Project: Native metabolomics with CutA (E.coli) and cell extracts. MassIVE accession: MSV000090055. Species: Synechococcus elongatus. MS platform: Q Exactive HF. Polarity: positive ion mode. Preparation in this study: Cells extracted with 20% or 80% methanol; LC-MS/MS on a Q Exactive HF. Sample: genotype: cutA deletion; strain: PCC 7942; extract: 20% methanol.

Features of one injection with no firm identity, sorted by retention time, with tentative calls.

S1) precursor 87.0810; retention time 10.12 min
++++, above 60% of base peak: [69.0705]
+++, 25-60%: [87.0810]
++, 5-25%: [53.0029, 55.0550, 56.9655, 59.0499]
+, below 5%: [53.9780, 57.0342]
Ion C5H11O+, likely [M+H]+ of C5H10O; structure open.
Annotated peaks: 55.0550 C4H7+ loss of CH4O; 59.0499 C3H7O+ loss of C2H4; 69.0705 C5H9+ loss of H2O; 87.0810 precursor
Structure candidates for C5H10O [M+H]+, most likely first: Pentanal, CCCCC=O (28%); Cyclopentanol, OC1CCCC1 (6%); 1-Penten-3-ol, C=CC(O)CC (5%); Tetrahydropyran, C1CCOCC1 (5%); something else (56%)

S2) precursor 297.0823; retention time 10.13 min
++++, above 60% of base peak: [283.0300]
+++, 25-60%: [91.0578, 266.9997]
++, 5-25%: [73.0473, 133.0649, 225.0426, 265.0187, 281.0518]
Likely iron adduct ion: FeC10H25O4S+.

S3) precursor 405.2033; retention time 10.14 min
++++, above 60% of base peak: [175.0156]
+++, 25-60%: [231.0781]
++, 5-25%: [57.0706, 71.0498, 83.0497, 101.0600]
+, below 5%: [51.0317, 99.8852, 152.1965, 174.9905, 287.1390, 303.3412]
Ranked ion formulas (unconfirmed): C19H34O7P+ (69% of fragment height); C24H30NaO4+ (69% of fragment height). If right, neutral C19H33O7P, [M+H]+. Assuming C19H34O7P+: fragments: 231.0781 C10H16O4P+, 175.0156 C6H8O4P+, 101.0600 C5H9O2+, 83.0497 C5H7O+, 71.0498 C4H7O+, 57.0706 C4H9+.

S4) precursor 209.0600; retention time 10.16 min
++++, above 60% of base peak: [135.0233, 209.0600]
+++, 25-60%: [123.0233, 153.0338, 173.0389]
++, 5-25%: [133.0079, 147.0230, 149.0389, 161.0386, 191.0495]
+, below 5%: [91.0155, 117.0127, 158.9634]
Ranked ion formulas (unconfirmed): C14H9O2+ (82% of fragment height). Losses from the precursor: 2 H2O to 173.0389.

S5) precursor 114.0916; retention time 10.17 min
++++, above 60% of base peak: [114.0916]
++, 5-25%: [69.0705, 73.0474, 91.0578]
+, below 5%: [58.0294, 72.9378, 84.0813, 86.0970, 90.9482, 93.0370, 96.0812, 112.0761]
Ion C6H12NO+, likely [M+H]+ of C6H11NO; structure open.

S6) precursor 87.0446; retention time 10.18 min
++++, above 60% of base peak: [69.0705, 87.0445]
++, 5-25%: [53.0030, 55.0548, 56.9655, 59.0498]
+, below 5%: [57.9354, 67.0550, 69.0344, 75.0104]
Losses from the precursor: CO to 59.0498. Small ions: 55.0548 C4H7+.

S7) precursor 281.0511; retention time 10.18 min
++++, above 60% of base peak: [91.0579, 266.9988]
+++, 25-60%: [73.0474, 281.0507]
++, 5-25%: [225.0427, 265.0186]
Reads as siloxane background ion.

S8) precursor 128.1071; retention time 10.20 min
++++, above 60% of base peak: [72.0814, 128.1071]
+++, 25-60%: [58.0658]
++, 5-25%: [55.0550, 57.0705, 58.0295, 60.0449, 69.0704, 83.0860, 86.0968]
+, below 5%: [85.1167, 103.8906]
Ion C7H14NO+, likely [M+H]+ of C7H13NO; structure open.
Annotated peaks: 55.0550 C4H7+ loss of C3H7NO; 57.0705 C4H9+ loss of C3H5NO; 58.0295 C2H4NO+ loss of C5H10; 58.0658 C3H8N+ loss of C4H6O; 60.0449 C2H6NO+ loss of C5H8; 69.0704 C5H9+ loss of C2H5NO; 72.0814 C4H10N+ loss of C3H4O; 83.0860 C6H11+ loss of CH3NO; 86.0968 C5H12N+ loss of C2H2O; 128.1071 precursor

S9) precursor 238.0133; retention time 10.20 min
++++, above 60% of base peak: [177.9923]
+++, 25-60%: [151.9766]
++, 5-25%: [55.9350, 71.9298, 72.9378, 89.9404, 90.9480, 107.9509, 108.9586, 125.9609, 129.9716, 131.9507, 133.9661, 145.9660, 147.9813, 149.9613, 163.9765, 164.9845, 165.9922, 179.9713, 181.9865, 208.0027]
Reads as inorganic or metal-containing ion.

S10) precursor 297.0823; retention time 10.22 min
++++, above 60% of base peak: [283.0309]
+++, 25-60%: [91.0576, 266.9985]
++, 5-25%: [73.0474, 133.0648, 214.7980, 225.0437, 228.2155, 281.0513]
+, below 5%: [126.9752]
Likely iron adduct ion: FeC10H25O4S+.

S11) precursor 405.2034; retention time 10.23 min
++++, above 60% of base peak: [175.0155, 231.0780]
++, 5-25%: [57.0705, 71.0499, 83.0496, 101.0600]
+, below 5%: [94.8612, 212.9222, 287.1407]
Ranked ion formulas (unconfirmed): C19H34O7P+ (75% of fragment height); C24H30NaO4+ (75% of fragment height). If right, neutral C19H33O7P, [M+H]+. Assuming C19H34O7P+: fragments: 287.1407 C14H24O4P+, 231.0780 C10H16O4P+, 175.0155 C6H8O4P+, 101.0600 C5H9O2+, 83.0496 C5H7O+, 71.0499 C4H7O+, 57.0705 C4H9+.

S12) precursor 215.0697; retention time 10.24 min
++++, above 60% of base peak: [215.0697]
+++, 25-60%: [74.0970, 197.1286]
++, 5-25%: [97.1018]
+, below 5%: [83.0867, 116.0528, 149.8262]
Small ions: 74.0970 C4H12N+.

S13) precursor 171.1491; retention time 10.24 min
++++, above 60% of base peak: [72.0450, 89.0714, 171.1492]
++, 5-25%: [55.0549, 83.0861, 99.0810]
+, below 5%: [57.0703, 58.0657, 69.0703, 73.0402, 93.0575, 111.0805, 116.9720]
Ion C9H19N2O+, likely [M+H]+ of C9H18N2O; structure open.
Annotated peaks: 55.0549 C4H7+; 72.0450 C3H6NO+ loss of C6H13N; 83.0861 C6H11+ loss of C3H8N2O; 89.0714 C3H9N2O+ loss of C6H10; 99.0810 C6H11O+ loss of C3H8N2; 171.1492 precursor
Structure candidates for C9H18N2O [M+H]+, most likely first: 3-Cyclohexyl-1,1-dimethylurea, CN(C)C(=O)NC1CCCCC1 (28%); something else (72%)

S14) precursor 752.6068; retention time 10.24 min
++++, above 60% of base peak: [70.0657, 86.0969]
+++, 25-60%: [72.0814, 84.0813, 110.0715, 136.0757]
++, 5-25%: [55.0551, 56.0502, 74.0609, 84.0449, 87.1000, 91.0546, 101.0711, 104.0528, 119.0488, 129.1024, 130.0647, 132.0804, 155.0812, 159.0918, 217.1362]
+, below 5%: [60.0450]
Small ions: 159.0918 C10H11N2+, 136.0757 C8H10NO+, 129.1024 C6H13N2O+, 119.0488 C8H7O+, 110.0715 C5H8N3+, 101.0711 C4H9N2O+, 91.0546 C7H7+, 86.0969 C5H12N+, 84.0813 C5H10N+, 84.0449 C4H6NO+, 72.0814 C4H10N+, 70.0657 C4H8N+. Possible markers: 159.0918 (tryptophan immonium), 136.0757 (tyrosine immonium), 110.0715 (histidine immonium).

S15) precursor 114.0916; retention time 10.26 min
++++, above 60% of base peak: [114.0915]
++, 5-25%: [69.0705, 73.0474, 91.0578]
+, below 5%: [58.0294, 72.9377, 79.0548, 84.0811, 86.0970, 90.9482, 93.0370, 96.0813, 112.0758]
Ion C6H12NO+, likely [M+H]+ of C6H11NO; structure open.

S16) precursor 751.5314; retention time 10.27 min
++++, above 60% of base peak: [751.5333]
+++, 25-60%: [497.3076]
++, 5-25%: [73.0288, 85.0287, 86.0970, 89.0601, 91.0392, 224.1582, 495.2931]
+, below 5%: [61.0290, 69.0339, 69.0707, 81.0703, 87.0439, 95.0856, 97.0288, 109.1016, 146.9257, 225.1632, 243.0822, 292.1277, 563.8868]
Ranked ion formulas (unconfirmed): C38H75N2O12+ (80% of fragment height). Small ions: 109.1016 C8H13+, 97.0288 C5H5O2+, 95.0856 C7H11+, 91.0392 C3H7O3+, 89.0601 C4H9O2+, 87.0439 C4H7O2+, 86.0970 C5H12N+, 85.0287 C4H5O2+, 81.0703 C6H9+, 73.0288 C3H5O2+, 69.0339 C4H5O+, 61.0290 C2H5O2+. Possible markers: 89.0601 (polyethylene glycol unit), 86.0970 (leucine or isoleucine immonium).

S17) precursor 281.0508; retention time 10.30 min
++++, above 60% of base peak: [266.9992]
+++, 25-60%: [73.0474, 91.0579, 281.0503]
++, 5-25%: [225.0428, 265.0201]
Reads as siloxane background ion.

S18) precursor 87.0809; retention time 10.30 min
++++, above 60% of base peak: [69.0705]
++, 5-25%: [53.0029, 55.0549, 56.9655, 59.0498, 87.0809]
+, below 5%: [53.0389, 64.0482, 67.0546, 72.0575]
Ion C5H11O+, likely [M+H]+ of C5H10O; structure open.
Annotated peaks: 55.0549 C4H7+ loss of CH4O; 59.0498 C3H7O+ loss of C2H4; 69.0705 C5H9+ loss of H2O; 87.0809 precursor
Structure candidates for C5H10O [M+H]+, most likely first: Pentanal, CCCCC=O (28%); Cyclopentanol, OC1CCCC1 (6%); 1-Penten-3-ol, C=CC(O)CC (5%); Tetrahydropyran, C1CCOCC1 (5%); something else (56%)

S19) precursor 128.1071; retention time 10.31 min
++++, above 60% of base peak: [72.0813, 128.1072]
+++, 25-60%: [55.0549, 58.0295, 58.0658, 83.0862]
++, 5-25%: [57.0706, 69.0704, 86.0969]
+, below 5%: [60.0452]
Ion C7H14NO+, likely [M+H]+ of C7H13NO; structure open.
Annotated peaks: 55.0549 C4H7+ loss of C3H7NO; 57.0706 C4H9+ loss of C3H5NO; 58.0295 C2H4NO+ loss of C5H10; 58.0658 C3H8N+ loss of C4H6O; 60.0452 C2H6NO+ loss of C5H8; 69.0704 C5H9+ loss of C2H5NO; 72.0813 C4H10N+ loss of C3H4O; 83.0862 C6H11+ loss of CH3NO; 86.0969 C5H12N+ loss of C2H2O; 128.1072 precursor

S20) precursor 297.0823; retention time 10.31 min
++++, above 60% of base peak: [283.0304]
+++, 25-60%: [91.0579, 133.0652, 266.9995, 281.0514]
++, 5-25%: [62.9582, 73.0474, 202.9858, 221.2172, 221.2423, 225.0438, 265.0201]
Reads as metal adduct ion.

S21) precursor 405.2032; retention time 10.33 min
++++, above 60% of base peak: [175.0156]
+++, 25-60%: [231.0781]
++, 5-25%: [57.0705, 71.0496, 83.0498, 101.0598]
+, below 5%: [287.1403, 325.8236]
Ranked ion formulas (unconfirmed): C19H34O7P+ (75% of fragment height); C24H30NaO4+ (75% of fragment height). If right, neutral C19H33O7P, [M+H]+. Assuming C19H34O7P+: fragment formulas: 287.1403 C14H24O4P+, 231.0781 C10H16O4P+, 175.0156 C6H8O4P+, 101.0598 C5H9O2+, 83.0498 C5H7O+, 71.0496 C4H7O+, 57.0705 C4H9+.

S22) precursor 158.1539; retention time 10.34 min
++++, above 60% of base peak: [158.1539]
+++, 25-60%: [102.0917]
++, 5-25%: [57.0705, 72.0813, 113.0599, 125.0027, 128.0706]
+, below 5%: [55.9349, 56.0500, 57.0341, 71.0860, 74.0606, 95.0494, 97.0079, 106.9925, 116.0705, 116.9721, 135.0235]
Ion C9H20NO+, likely [M+H]+ of C9H19NO; structure open.
Annotated peaks: 57.0705 C4H9+; 71.0860 C5H11+ loss of C4H9NO; 72.0813 C4H10N+ loss of C5H10O; 74.0606 C3H8NO+ loss of C6H12; 102.0917 C5H12NO+ loss of C4H8; 158.1539 precursor
